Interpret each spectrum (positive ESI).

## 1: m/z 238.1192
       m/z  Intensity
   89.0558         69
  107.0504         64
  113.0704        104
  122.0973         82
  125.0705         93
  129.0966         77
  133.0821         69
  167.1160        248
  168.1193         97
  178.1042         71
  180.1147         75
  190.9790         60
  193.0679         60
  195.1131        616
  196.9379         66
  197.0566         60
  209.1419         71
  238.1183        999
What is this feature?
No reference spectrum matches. No confident formula. Mass differences fit HNCO to 195.1131. Fragments with one fitting formula: 125.0705 C6H9N2O+, 113.0704 C5H9N2O+. Elutes at 115 s.

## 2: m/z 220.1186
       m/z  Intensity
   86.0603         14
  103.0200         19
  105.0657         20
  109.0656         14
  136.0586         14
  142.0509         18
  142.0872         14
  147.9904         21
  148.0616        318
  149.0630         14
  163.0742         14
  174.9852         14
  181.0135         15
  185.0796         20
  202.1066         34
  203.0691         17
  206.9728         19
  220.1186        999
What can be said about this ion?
Tentatively Zeatin, CC(=CCNc1nc[nH]c2ncnc1-2)CO (C10H13N5O, [M+H]+). Likely class: Imidazopyrimidines. This scan alone may not settle the call. Confidence 0.54. Elutes at 47 s.
Chance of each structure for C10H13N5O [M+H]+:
Zeatin, CC(=CCNc1nc[nH]c2ncnc1-2)CO: 0.54
3-ethyl-1-(7H-purin-6-yl)azetidin-3-ol, CCC1(O)CN(c2ncnc3nc[nH]c23)C1: 0.08
something else: 0.38
Peak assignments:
m/z 220.1186 C10H14N5O+ precursor
m/z 148.0616 C6H6N5+
m/z 109.0656 C7H9O+
m/z 86.0603 C4H8NO+

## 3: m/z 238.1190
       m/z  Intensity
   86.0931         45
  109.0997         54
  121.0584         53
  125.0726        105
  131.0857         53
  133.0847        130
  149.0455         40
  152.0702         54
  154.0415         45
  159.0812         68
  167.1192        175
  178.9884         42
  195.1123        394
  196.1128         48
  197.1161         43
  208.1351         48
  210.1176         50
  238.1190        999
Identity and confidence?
Tentative composition C11H16N3O3+. Another ion of the same compound would help confirm this. Elutes at 116 s.

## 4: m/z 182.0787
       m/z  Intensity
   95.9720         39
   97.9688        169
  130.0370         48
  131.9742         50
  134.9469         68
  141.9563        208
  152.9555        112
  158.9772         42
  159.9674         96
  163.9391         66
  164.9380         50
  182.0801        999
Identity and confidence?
Reads as inorganic or metal-containing ion. This scan alone may not settle the call. Confidence 0.78. Elutes at 96 s.

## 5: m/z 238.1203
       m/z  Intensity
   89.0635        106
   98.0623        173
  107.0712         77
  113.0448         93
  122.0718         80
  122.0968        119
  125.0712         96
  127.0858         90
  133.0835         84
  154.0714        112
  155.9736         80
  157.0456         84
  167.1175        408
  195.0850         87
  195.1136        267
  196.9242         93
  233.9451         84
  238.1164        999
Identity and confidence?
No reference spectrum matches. No confident formula. Mass differences fit HNCO to 195.1136. Fragments with one fitting formula: 125.0712 C6H9N2O+, 122.0968 C8H12N+. Elutes at 111 s.

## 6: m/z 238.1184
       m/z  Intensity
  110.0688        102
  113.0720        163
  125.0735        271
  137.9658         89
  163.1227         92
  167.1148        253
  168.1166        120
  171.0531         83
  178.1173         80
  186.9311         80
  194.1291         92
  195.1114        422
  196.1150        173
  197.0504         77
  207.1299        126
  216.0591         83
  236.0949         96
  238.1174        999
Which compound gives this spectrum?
Ion formula C11H16N3O3+; adduct and structure open. Another ion of the same compound would help confirm this. Elutes at 114 s.

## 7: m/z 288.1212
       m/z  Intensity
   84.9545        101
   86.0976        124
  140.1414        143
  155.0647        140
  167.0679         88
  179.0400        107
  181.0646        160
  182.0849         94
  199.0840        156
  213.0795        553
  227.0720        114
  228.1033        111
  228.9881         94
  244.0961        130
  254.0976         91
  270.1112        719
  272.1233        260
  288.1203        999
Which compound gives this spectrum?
Tentative composition C14H19NNaO4+. Another ion of the same compound would help confirm this. Elutes at 99 s.

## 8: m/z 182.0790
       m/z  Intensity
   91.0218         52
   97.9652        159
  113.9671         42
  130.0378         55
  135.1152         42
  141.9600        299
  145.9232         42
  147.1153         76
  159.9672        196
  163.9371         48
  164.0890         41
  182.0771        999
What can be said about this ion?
Reads as inorganic or metal-containing ion. Confidence 0.80. Elutes at 92 s.

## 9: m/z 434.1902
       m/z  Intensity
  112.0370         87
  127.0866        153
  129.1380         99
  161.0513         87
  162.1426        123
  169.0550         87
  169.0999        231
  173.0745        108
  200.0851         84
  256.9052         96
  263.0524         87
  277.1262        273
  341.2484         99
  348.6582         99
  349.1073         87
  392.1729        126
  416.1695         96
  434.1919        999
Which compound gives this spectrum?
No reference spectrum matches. No confident formula. Fragments with one fitting formula: 129.1380 C7H17N2+, 127.0866 C6H11N2O+. Elutes at 114 s.

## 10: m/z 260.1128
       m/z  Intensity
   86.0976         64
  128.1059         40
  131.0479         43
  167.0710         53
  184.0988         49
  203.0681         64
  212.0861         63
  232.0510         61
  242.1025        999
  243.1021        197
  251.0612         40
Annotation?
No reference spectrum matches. Tentative formulas, best first: C11H18NO6+, score 0.65. Top candidate: [M+H]+ of C11H17NO6. Assuming C11H18NO6+: fragments: 242.1025 C11H16NO5+, 167.0710 C9H11O3+, 128.1059 C7H14NO+. Mass differences fit H2O to 242.1025. Elutes at 55 s.

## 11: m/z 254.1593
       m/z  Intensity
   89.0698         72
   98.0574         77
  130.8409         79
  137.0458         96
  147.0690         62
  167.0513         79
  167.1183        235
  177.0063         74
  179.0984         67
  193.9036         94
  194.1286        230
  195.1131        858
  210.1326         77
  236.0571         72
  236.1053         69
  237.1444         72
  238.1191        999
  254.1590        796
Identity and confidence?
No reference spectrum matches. No confident formula. Fragments with one fitting formula: 137.0458 C5H5N4O+. Elutes at 68 s.

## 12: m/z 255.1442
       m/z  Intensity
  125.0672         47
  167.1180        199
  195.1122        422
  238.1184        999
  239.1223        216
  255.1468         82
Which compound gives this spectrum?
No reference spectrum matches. Tentative formulas, best first: C11H19N4O3+, score 0.89. Top candidate: [M+H]+ of C11H18N4O3. Assuming C11H19N4O3+: peaks explained: 238.1184 C11H16N3O3+, 195.1122 C10H15N2O2+, 167.1180 C9H15N2O+. Mass differences fit NH3 to 238.1184. Elutes at 110 s.

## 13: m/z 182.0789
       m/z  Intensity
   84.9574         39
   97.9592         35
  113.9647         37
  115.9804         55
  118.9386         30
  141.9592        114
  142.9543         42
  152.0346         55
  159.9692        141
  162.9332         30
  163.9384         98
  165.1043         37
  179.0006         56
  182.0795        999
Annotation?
Reads as inorganic or metal-containing ion. This scan alone may not settle the call. Confidence 0.78. Elutes at 94 s.

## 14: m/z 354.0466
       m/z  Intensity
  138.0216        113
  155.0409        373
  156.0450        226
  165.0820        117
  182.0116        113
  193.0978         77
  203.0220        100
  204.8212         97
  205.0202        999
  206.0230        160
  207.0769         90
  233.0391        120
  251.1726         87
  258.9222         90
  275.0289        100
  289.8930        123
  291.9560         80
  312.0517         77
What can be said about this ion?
[M+H]+ of C8H15N7O3S3, probably Famotidine sulfoxide, NC(N)=Nc1nc(CS(=O)CCC(N)=NS(N)(=O)=O)cs1. Confidence 0.71. Elutes at 57 s.
Chance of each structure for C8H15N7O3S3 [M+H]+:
Famotidine sulfoxide, NC(N)=Nc1nc(CS(=O)CCC(N)=NS(N)(=O)=O)cs1: 0.71
something else: 0.29
Peak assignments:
m/z 233.0391 C6H11N5OS2+•
m/z 205.0202 C5H9N4OS2+
m/z 138.0216 C3H8NO3S+

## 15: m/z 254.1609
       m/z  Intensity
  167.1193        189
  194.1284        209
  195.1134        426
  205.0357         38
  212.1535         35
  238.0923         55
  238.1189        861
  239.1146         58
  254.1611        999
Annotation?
Ion formula C11H20N5O2+; adduct and structure open. This scan alone may not settle the call. Elutes at 80 s.

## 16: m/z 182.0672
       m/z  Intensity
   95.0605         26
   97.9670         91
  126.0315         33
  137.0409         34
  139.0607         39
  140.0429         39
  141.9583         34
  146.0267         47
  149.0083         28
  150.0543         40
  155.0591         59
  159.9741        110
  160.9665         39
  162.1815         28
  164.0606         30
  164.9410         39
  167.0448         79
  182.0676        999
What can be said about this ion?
Tentative composition C6H8N5O2+. The call may need more than this one scan. Elutes at 73 s.

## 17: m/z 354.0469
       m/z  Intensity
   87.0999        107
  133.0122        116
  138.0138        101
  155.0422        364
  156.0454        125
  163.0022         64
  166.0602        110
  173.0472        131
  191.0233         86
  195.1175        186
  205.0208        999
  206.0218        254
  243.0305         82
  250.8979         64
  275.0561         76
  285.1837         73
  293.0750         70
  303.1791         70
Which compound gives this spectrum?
Ion C8H16N7O3S3+, likely [M+H]+ of C8H15N7O3S3; structure open. Likely class: Azoles. Confidence 0.83. Elutes at 59 s.
Chance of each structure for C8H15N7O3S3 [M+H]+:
Famotidine sulfoxide, NC(N)=Nc1nc(CS(=O)CCC(N)=NS(N)(=O)=O)cs1: 0.38
NC(N)=Nc1nc(CSCC(O)C(N)=NS(N)(=O)=O)cs1 (in silico): 0.04
something else: 0.58
Peak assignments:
m/z 205.0208 C5H9N4OS2+
m/z 191.0233 C4H7N4O3S+

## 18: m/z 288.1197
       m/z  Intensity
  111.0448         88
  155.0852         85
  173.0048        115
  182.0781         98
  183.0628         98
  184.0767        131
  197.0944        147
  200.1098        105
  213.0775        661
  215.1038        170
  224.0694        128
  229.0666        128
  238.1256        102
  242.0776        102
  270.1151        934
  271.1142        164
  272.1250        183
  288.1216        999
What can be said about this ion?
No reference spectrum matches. No confident formula. Mass differences fit C2H6O to 242.0776. Elutes at 101 s.

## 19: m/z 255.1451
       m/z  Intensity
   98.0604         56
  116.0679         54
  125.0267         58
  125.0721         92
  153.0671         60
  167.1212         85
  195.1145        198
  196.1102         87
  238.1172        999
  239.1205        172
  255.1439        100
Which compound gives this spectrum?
Tentative composition C11H19N4O3+. This scan alone may not settle the call. Elutes at 100 s.

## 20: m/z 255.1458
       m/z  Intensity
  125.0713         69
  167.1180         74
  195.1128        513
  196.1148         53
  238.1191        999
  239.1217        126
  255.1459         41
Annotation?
Ion C11H19N4O3+, likely [M+H]+ of C11H18N4O3; structure open. Confidence 0.78. Elutes at 118 s.
Chance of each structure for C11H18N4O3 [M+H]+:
NC(=O)NCCCC1NC(=O)C2CCCN2C1=O (in silico): 0.22
something else: 0.78
Peak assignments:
m/z 255.1459 C11H19N4O3+ precursor
m/z 238.1191 C11H16N3O3+
m/z 195.1128 C10H15N2O2+
m/z 167.1180 C9H15N2O+
m/z 125.0713 C6H9N2O+

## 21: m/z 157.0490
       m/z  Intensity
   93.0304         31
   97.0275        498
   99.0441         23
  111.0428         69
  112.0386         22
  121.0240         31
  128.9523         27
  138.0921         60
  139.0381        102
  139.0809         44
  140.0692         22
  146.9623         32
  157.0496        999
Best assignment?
Ion C7H9O4+, likely [M+H]+ of C7H8O4; structure open. This scan alone may not settle the call. Confidence 0.82. Elutes at 72 s.
Peak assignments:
m/z 157.0496 C7H9O4+ precursor
m/z 139.0381 C7H7O3+
m/z 99.0441 C5H7O2+
m/z 97.0275 C5H5O2+

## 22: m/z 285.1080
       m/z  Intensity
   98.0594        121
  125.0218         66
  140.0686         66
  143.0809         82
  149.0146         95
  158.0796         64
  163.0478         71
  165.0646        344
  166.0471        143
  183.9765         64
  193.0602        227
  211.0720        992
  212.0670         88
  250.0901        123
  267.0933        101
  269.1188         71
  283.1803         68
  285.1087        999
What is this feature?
Ion C12H17N2O6+, likely [M+H]+ of C12H16N2O6; structure open. Confidence 0.83. Elutes at 54 s.
Peak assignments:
m/z 285.1087 C12H17N2O6+ precursor
m/z 211.0720 C9H11N2O4+
m/z 193.0602 C9H9N2O3+
m/z 143.0809 C6H11N2O2+
m/z 98.0594 C5H8NO+

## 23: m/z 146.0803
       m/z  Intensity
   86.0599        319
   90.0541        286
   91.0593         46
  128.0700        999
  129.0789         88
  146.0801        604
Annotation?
Ion C6H12NO3+, likely [M+H]+ of C6H11NO3; structure open. Confidence 0.81. Elutes at 47 s.
Peak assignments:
m/z 146.0801 C6H12NO3+ precursor
m/z 128.0700 C6H10NO2+
m/z 90.0541 C3H8NO2+
m/z 86.0599 C4H8NO+

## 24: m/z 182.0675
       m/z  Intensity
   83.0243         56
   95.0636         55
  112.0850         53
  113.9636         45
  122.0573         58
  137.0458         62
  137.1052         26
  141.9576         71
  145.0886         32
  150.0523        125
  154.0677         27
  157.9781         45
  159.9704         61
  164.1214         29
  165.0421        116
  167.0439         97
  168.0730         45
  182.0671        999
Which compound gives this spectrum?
Tentative composition C6H8N5O2+. The call may need more than this one scan. Elutes at 72 s.

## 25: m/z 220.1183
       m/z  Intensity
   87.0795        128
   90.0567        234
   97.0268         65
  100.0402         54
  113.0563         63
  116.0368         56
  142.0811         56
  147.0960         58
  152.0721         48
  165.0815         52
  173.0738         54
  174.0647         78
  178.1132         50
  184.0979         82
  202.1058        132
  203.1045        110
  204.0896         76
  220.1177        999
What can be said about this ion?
Ion C9H18NO5+, likely [M+H]+ of C9H17NO5; structure open. Elutes at 117 s.

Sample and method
Species: Homo sapiens
Instrument: maXis impact HD
Run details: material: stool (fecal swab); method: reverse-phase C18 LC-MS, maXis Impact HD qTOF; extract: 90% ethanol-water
Study: American Gut Phase 1 - Metabolomics
